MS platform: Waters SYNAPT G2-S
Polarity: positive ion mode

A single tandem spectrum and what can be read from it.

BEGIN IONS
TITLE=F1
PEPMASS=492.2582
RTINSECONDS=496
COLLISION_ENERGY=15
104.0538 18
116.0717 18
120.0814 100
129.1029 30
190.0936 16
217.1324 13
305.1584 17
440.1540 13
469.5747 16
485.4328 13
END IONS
Low-mass fragments fit 129.1029 C6H13N2O+, 120.0814 C8H10N+. Possible markers: 120.0814 (phenylalanine immonium). Formula: undetermined. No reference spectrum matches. The spectrum may be mixed.
